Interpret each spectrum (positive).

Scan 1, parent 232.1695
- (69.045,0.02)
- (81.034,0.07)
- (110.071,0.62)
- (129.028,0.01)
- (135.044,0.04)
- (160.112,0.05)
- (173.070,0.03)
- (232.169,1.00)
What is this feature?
Fragments with one fitting formula: 160.112 C11H14N+, 81.034 C5H5O+. tR 1.9 min.

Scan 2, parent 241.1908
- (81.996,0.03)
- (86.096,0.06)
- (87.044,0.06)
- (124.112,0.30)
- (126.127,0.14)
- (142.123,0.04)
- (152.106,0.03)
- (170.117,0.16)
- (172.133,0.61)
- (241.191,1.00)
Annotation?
Ion formula probably C13H25N2O2+. Confidence 0.71. tR 0.7 min.
Peak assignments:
  241.191 precursor
  172.133 C9H18NO2+ loss of C4H7N
  170.117 C9H16NO2+ loss of C4H9N
  152.106 C9H14NO+ loss of C4H11NO
  142.123 C8H16NO+ loss of C5H9NO
  126.127 C8H16N+ loss of C5H9NO2
  124.112 C8H14N+ loss of C5H11NO2
  87.044 C4H7O2+ loss of C9H18N2
  86.096 C5H12N+ loss of C8H13NO2

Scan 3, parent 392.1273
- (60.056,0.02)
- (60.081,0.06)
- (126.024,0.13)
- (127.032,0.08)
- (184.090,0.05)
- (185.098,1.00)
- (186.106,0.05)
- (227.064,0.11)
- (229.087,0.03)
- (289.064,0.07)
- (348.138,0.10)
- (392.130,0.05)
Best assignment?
Mass differences fit CO2 to 348.138. Formula candidates: C18H22N3O5S+ 0.82. Top candidate: [M+H]+ of C18H21N3O5S. Under C18H22N3O5S+: fragment formulas: 348.138 C17H22N3O3S+, 289.064 C14H13N2O3S+, 227.064 C13H11N2S+, 186.106 C8H16N3S+, 184.090 C8H14N3S+, 127.032 C5H7N2S+, 60.081 C3H10N+. tR 0.9 min.

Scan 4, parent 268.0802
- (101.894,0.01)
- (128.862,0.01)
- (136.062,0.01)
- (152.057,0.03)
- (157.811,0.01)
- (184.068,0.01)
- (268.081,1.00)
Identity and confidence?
C11H11N5NaO2+; most likely C11H11N5O2 as [M+Na]+. No structure assigned. This ion alone may not settle the call. Confidence 0.76. tR 0.8 min.
Peak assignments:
  268.081 precursor
  152.057 C5H6N5O+ loss of C6H5NaO
  136.062 C5H6N5+ loss of C6H5NaO2

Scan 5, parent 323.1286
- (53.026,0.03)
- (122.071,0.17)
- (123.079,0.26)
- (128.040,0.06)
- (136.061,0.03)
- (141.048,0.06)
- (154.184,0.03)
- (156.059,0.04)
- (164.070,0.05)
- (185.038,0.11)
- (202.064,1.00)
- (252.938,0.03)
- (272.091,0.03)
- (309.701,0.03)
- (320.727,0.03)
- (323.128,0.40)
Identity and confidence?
Fragments with one fitting formula: 122.071 C6H8N3+. Formula candidates: C13H19N6O2S+ 0.12. tR 2.0 min.

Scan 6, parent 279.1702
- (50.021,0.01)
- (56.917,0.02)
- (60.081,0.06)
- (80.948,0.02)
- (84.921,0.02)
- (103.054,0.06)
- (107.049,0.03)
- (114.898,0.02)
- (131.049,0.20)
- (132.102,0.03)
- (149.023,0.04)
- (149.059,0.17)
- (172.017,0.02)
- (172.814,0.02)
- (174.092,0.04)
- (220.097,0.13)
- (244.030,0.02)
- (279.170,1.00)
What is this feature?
C15H23N2O3+; most likely C15H23N2O3 as [M]+. No structure assigned. Confidence 0.88. tR 1.6 min.
Structure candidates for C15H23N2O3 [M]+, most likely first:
  C[N+](C)(C)CCC(=O)NC(Cc1ccccc1)C(=O)O (in silico) (21%)
  none of these (79%)
Peak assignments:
  279.170 precursor
  220.097 C12H14NO3+ loss of C3H9N
  149.059 C9H9O2+ loss of C6H14N2O
  149.023 C8H5O3+ loss of C7H18N2
  132.102 C6H14NO2+ loss of C9H9NO
  131.049 C9H7O+ loss of C6H16N2O2
  107.049 C7H7O+ loss of C8H16N2O2
  103.054 C8H7+ loss of C7H16N2O3
  60.081 C3H10N+

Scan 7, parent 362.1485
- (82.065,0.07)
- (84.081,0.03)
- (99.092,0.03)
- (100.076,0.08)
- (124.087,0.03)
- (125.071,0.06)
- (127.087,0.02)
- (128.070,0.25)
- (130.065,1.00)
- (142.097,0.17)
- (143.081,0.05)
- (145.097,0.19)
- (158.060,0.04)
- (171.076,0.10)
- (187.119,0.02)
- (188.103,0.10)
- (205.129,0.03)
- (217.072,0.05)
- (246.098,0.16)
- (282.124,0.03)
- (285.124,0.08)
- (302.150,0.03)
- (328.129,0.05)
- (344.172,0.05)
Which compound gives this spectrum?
Fragments with one fitting formula: 171.076 C7H11N2O3+, 145.097 C6H13N2O2+, 143.081 C6H11N2O2+, 142.097 C6H12N3O+, 130.065 C9H8N+, 128.070 C6H10NO2+, 125.071 C6H9N2O+, 100.076 C5H10NO+, 82.065 C5H8N+. Formula candidates: C13H24N5O5S+ 0.10. tR 2.0 min.

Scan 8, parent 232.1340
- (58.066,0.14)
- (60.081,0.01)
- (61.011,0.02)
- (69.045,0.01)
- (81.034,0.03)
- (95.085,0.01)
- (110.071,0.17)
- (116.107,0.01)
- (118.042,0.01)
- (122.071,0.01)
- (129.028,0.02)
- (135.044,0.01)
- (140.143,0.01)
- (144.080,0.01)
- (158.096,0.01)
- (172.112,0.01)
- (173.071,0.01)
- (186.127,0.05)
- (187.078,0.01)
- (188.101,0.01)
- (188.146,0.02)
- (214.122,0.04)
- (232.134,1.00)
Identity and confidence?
Mass differences fit H2O to 214.122, CH2O2 to 186.127. Fragments with one fitting formula: 172.112 C12H14N+, 158.096 C11H12N+, 110.071 C5H8N3+, 81.034 C5H5O+, 60.081 C3H10N+, 58.066 C3H8N+. tR 0.6 min.

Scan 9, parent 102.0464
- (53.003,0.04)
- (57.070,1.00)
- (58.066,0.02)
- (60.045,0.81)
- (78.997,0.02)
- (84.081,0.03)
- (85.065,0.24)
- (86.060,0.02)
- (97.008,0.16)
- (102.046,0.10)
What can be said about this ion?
Unknown. tR 0.8 min.

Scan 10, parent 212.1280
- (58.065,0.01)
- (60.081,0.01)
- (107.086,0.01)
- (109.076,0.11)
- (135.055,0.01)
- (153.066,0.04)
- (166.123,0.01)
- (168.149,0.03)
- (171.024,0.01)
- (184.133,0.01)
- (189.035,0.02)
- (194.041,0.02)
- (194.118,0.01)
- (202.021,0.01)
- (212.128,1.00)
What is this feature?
C11H18NO3+; most likely C11H17NO3 as [M+H]+. No structure assigned. tR 0.4 min.

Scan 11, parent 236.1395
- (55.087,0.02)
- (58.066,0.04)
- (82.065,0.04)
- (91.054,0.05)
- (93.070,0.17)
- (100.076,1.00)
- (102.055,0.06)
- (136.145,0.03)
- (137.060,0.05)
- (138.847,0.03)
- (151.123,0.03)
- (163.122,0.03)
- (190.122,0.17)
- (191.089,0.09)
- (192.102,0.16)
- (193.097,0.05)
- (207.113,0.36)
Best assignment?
Ion formula probably C12H18N3O2+. Confidence 0.61. tR 1.3 min.
Structure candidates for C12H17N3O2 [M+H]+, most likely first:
  N-(4-aminophenyl)-2-morpholin-4-ylacetamide, Nc1ccc(NC(=O)CN2CCOCC2)cc1 (34%)
  none of these (66%)
Peak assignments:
  207.113 C11H15N2O2+ loss of CH3N
  193.097 C10H13N2O2+ loss of C2H5N
  192.102 C11H14NO2+ loss of CH4N2
  137.060 C8H9O2+ loss of C4H9N3
  102.055 C4H8NO2+ loss of C8H10N2
  100.076 C5H10NO+ loss of C7H8N2O
  93.070 C7H9+ loss of C5H9N3O2
  91.054 C7H7+ loss of C5H11N3O2
  82.065 C5H8N+ loss of C7H10N2O2
  58.066 C3H8N+ loss of C9H10N2O2

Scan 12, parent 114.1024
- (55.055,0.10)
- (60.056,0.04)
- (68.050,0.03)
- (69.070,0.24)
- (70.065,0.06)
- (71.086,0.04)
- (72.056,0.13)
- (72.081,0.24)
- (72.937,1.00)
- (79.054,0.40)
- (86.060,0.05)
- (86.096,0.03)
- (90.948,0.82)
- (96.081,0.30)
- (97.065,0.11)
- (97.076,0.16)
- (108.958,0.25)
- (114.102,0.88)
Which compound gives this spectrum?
Ion formula probably C5H12N3+. tR 1.0 min.

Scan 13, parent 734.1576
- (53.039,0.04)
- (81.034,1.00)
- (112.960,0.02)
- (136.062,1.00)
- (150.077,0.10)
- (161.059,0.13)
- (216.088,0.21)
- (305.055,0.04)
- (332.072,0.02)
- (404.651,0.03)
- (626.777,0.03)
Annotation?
Fragments with one fitting formula: 150.077 C6H8N5+, 136.062 C5H6N5+, 81.034 C5H5O+. tR 0.6 min.

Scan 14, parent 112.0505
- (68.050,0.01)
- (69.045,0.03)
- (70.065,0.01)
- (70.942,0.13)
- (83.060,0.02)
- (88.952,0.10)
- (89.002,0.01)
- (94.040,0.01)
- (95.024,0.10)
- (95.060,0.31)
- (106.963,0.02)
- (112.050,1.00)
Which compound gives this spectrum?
C4H6N3O+; most likely C4H5N3O as [M+H]+. No structure assigned. tR 1.3 min.

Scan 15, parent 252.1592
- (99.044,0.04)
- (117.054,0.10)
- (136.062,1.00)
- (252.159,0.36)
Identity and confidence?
Ion formula probably C14H22NO3+. This scan alone may not settle the call. Much of the strong signal is not assigned to this ion. tR 0.4 min.

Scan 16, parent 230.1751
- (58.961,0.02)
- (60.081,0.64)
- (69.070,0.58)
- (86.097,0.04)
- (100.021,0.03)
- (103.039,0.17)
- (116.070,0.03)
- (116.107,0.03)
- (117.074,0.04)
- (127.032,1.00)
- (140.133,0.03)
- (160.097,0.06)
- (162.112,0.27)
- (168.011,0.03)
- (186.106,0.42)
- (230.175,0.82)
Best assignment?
Ion formula probably C12H24NO3+. Confidence 0.67. tR 1.3 min.
Structure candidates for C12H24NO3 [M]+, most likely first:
  CCC=CCOC(=O)CC(O)C[N+](C)(C)C (in silico) (18%)
  none of these (82%)
Peak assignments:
  230.175 precursor
  162.112 C7H16NO3+ loss of C5H8
  160.097 C7H14NO3+ loss of C5H10
  103.039 C4H7O3+ loss of C8H17N
  86.097 C5H12N+ loss of C7H12O3
  69.070 C5H9+ loss of C7H15NO3
  60.081 C3H10N+ loss of C9H14O3

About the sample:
Source given for the study: environmental samples
MS platform: Q Exactive
Study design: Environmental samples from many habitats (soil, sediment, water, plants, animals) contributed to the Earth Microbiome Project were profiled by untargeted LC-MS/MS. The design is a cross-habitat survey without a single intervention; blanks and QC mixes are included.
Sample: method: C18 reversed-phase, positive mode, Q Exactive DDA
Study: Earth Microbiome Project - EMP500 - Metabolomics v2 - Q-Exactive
